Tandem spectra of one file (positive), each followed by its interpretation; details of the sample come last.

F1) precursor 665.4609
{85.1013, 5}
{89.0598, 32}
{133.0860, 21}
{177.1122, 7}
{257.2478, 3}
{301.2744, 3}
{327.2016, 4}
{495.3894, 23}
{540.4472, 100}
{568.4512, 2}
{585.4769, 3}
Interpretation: By mass alone: 133.0860 C6H13O3+, 89.0598 C4H9O2+, 85.1013 C6H13+. Often a marker: 133.0860 (polyethylene glycol unit), 89.0598 (polyethylene glycol unit); isomers are possible. Formula: undetermined. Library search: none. Retention time: 9.8 min.

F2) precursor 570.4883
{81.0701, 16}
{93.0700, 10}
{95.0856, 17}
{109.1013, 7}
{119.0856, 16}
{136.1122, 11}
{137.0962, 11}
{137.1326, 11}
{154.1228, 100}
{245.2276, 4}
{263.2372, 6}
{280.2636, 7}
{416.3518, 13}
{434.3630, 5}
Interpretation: Formula candidates: C37H64NO3+ (score 0.89, explains 97%). If C37H64NO3+: fragments: 154.1228 C9H16NO+, 119.0856 C9H11+, 95.0856 C7H11+, 81.0701 C6H9+. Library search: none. Retention time: 12.8 min.

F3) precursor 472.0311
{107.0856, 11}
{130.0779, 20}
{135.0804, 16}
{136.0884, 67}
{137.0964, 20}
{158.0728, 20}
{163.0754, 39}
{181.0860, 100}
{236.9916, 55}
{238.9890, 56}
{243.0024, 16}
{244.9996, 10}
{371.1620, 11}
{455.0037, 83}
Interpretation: Mass differences fit NH3 to 455.0037. Formula candidates: C18H16Cl2N3O8+ (score 0.74, explains 97%). If C18H16Cl2N3O8+: main product ions: 455.0037 C18H13Cl2N2O8+, 236.9916 C6H6ClN2O6+, 181.0860 C10H13O3+. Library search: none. Retention time: 10.7 min.

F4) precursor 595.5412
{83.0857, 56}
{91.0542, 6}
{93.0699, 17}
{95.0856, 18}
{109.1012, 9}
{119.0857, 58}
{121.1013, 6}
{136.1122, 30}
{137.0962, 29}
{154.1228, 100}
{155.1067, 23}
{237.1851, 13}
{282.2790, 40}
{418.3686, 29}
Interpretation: Best ion formula, uncertain: C36H71N2O4+. This ion alone may not settle the call. Estimated probability 0.73. Retention time: 11.0 min.

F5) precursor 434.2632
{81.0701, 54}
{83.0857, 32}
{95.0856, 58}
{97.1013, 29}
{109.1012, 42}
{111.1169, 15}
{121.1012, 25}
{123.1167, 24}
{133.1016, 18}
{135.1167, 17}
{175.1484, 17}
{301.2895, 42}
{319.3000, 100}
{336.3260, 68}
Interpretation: By mass alone: 109.1012 C8H13+, 97.1013 C7H13+, 95.0856 C7H11+, 83.0857 C6H11+, 81.0701 C6H9+. Formula: undetermined. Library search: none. Retention time: 11.2 min.

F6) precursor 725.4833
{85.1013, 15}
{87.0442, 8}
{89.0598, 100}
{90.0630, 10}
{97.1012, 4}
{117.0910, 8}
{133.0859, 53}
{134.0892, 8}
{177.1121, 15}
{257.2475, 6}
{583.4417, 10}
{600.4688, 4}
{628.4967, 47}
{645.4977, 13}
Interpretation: Best ion formula, uncertain: C32H73N2O13S+. This ion alone may not settle the call. Estimated probability 0.86. Retention time: 9.9 min.

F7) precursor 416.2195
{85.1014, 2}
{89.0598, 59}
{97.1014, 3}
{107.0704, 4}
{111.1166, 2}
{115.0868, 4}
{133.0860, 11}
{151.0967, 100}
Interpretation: Formula candidates: C20H35NO6P+ (score 0.68, explains 90%). The first would be C20H34NO6P as [M+H]+. If C20H35NO6P+: fragment formulas: 133.0860 C6H13O3+, 89.0598 C4H9O2+. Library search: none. Retention time: 10.8 min.

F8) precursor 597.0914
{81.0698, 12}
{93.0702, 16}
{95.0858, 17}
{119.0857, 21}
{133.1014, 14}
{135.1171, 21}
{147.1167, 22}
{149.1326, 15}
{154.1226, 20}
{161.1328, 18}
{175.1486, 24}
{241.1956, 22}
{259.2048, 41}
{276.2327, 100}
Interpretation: By mass alone: 161.1328 C12H17+, 154.1226 C9H16NO+, 147.1167 C11H15+, 135.1171 C10H15+, 119.0857 C9H11+. Formula: undetermined. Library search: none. Retention time: 10.9 min.

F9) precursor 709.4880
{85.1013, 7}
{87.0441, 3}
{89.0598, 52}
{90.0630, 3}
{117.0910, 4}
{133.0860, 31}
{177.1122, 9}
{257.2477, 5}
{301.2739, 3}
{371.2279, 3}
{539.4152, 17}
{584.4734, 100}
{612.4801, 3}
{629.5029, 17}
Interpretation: By mass alone: 133.0860 C6H13O3+, 89.0598 C4H9O2+, 85.1013 C6H13+. Often a marker: 133.0860 (polyethylene glycol unit), 89.0598 (polyethylene glycol unit); isomers are possible. Formula: undetermined. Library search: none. Retention time: 9.9 min.

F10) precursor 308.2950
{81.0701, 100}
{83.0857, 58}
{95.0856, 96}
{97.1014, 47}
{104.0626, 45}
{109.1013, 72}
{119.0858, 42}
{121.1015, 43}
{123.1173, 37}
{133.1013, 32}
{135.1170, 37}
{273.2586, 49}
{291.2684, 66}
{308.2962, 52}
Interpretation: Mass differences fit NH3 to 291.2684, H2O + NH3 to 273.2586. Assigned ions: 291.2684 C20H35O+, 273.2586 C20H33+, 109.1013 C8H13+, 95.0856 C7H11+, 83.0857 C6H11+, 81.0701 C6H9+. C20H38NO+; most likely C20H37NO as [M+H]+. No structure assigned. Estimated probability 0.87. Retention time: 10.9 min.

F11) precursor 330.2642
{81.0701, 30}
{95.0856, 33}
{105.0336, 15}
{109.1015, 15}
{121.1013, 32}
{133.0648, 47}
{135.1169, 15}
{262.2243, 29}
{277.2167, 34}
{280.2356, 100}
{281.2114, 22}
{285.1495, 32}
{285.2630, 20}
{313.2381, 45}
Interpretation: Mass differences fit NH3 to 313.2381. Assigned ions: 313.2381 C18H33O4+, 277.2167 C18H29O2+, 133.0648 C9H9O+. C18H36NO4+; most likely C18H32O4 as [M+NH4]+. No structure assigned. Estimated probability 0.91. Retention time: 10.3 min.

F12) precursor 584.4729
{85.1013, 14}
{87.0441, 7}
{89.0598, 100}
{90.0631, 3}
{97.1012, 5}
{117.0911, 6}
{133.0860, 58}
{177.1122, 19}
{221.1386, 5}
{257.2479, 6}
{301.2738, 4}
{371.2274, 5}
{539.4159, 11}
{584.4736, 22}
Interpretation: Mass differences fit C2H7N to 539.4159. Main product ions: 177.1122 C8H17O4+, 133.0860 C6H13O3+, 89.0598 C4H9O2+, 85.1013 C6H13+. Tentatively CCCCCCCCCCCCCCOCCOCCOCCOCCOCCOCCOCCOCCO or a related isomer (C30H62O9, [M+NH4]+). Estimated probability 0.53. Retention time: 9.9 min.
Possible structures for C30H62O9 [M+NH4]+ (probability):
CCCCCCCCCCCCCCOCCOCCOCCOCCOCCOCCOCCOCCO: 0.38
something else: 0.62

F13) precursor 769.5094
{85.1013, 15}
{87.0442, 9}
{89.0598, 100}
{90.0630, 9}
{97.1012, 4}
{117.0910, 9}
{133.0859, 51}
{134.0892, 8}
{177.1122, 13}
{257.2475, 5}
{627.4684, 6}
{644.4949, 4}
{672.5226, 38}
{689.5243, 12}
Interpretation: By mass alone: 133.0859 C6H13O3+, 117.0910 C6H13O2+, 89.0598 C4H9O2+, 87.0442 C4H7O2+, 85.1013 C6H13+. Often a marker: 133.0859 (polyethylene glycol unit), 89.0598 (polyethylene glycol unit); isomers are possible. Formula: undetermined. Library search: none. Retention time: 10.0 min.

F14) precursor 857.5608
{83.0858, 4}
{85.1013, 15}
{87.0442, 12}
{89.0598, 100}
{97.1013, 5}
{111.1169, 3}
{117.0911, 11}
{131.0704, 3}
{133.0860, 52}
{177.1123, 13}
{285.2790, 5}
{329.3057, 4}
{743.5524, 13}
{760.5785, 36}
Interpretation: By mass alone: 133.0860 C6H13O3+, 117.0911 C6H13O2+, 89.0598 C4H9O2+, 87.0442 C4H7O2+, 85.1013 C6H13+. Often a marker: 133.0860 (polyethylene glycol unit), 89.0598 (polyethylene glycol unit); isomers are possible. Formula: undetermined. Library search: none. Retention time: 9.7 min.

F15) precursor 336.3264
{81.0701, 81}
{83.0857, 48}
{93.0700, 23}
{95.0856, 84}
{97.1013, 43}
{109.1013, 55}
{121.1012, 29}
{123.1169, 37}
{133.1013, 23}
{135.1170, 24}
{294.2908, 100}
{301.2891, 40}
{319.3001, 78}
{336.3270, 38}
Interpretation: Mass differences fit NH3 to 319.3001, H2O + NH3 to 301.2891. Main product ions: 319.3001 C22H39O+, 109.1013 C8H13+, 97.1013 C7H13+, 95.0856 C7H11+, 83.0857 C6H11+, 81.0701 C6H9+. Composition C22H42NO+; not identified further. Estimated probability 0.99. Retention time: 11.2 min.

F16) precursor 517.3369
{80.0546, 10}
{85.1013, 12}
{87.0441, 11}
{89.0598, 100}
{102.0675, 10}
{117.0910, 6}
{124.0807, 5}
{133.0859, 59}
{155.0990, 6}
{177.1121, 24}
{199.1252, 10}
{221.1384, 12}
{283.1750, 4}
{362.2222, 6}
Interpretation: Main product ions: 133.0859 C6H13O3+, 89.0598 C4H9O2+. Best ion formula, uncertain: C27H49O9+. Estimated probability 0.60. Retention time: 9.9 min.

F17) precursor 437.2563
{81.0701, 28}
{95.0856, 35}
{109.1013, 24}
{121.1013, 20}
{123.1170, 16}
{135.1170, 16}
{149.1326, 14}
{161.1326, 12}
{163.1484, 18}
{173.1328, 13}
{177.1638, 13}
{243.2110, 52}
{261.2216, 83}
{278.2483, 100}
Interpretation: By mass alone: 163.1484 C12H19+, 121.1013 C9H13+, 109.1013 C8H13+, 95.0856 C7H11+, 81.0701 C6H9+. Formula candidates: C24H38ClN2O3+ (score 0.10, explains 100%). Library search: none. Retention time: 10.8 min.

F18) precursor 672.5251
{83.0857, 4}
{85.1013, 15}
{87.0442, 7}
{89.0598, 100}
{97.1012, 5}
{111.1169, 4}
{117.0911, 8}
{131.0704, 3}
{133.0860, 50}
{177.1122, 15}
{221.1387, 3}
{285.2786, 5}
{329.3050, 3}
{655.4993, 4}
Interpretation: Assigned ions: 133.0860 C6H13O3+, 89.0598 C4H9O2+, 85.1013 C6H13+. C34H74NO11+; most likely C34H70O11 as [M+NH4]+. No structure assigned. Estimated probability 0.89. Retention time: 9.7 min.
Possible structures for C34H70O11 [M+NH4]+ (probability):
CCCCCCCCCCCCCCOCCOCCOCCOCCOCCOCCOCCOCCOCCOCCO: 0.28
CCCCCCCCCCCCC(C)OCCOCCOCCOCCOCCOCCOCCOCCOCCOCCO (in silico): 0.05
something else: 0.67

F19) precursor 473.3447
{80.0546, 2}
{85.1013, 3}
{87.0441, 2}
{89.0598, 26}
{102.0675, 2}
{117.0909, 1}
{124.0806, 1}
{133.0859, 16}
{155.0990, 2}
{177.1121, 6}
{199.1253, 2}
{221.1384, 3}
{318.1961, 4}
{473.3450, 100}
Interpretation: Fragment formulas: 87.0441 C4H7O2+, 85.1013 C6H13+. Tentatively Hexaethylene glycol monododecyl ether, CCCCCCCCCCCCOCCOCCOCCOCCOCCOCCO or a related isomer (C24H50O7, [M+Na]+). Class: Organooxygen compounds. Estimated probability 0.50. Retention time: 9.7 min.
Possible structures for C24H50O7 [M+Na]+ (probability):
Hexaethylene glycol monododecyl ether, CCCCCCCCCCCCOCCOCCOCCOCCOCCOCCO: 0.50
something else: 0.50

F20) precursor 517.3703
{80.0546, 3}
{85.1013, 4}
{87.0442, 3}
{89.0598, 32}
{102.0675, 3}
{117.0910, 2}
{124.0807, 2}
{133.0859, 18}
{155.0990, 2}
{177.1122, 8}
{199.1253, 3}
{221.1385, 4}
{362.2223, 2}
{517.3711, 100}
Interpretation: By mass alone: 133.0859 C6H13O3+, 89.0598 C4H9O2+, 87.0442 C4H7O2+, 85.1013 C6H13+. Often a marker: 133.0859 (polyethylene glycol unit), 89.0598 (polyethylene glycol unit); isomers are possible. Formula: undetermined. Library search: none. Retention time: 9.8 min.

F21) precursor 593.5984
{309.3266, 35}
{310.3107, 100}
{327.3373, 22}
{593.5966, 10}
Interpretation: Fragments: 310.3107 C20H40NO+, 309.3266 C20H41N2+. Likely CCCCCCCCCCCCCCCCCC(=O)NCCNC(=O)CCCCCCCCCCCCCCCCC or a close isomer (C38H76N2O2, [M+H]+). Estimated probability 0.75. Retention time: 12.4 min.
Possible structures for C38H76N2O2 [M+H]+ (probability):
CCCCCCCCCCCCCCCCCC(=O)NCCNC(=O)CCCCCCCCCCCCCCCCC: 0.75
something else: 0.25

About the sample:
Source given for the study: environmental samples
Acquired on: Q Exactive
Study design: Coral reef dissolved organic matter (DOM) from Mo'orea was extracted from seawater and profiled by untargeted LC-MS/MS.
Setting: coral reef, Mo'orea
Method: Q Exactive LC-MS/MS, PPL extract
Material: seawater DOM (PPL extract)
Data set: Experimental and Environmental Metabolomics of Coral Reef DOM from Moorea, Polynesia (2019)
